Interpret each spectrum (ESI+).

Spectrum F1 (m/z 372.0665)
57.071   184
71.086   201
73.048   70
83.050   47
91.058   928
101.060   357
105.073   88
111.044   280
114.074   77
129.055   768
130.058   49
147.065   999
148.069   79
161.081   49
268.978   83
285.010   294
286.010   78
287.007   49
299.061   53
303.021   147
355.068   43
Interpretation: Formula candidates: C15H19NO6PS+, score 0.77. If right, neutral C15H18NO6PS, [M+H]+. Assuming C15H19NO6PS+: fragment formulas: 129.055 C6H9O3+, 111.044 C6H7O2+, 105.073 C5H13S+, 101.060 C5H9O2+, 91.058 C4H11S+, 83.050 C5H7O+, 71.086 C5H11+, 57.071 C4H9+. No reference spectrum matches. Elutes at 138 s.

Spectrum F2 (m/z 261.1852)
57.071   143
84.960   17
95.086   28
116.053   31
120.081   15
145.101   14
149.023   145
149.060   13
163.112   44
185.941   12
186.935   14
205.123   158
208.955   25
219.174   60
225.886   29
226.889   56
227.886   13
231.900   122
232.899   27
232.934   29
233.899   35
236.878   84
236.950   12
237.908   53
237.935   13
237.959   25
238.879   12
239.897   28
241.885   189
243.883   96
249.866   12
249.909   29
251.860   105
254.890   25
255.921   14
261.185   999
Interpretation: Best ion formula, uncertain: C17H25O2+. The call may need more than this one scan. Elutes at 136 s.

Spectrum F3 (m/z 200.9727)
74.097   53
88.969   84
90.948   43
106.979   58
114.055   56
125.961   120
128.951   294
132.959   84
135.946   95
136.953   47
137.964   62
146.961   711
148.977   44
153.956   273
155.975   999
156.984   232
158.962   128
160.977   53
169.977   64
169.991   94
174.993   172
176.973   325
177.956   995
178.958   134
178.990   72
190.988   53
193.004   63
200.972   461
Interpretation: Likely inorganic or metal-containing ion. Elutes at 136 s.

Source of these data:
Source: Mus musculus
MS platform: Q Exactive Plus
Sample metadata: strain: Neuro-2a; material: cells; treatment: imidacloprid
Data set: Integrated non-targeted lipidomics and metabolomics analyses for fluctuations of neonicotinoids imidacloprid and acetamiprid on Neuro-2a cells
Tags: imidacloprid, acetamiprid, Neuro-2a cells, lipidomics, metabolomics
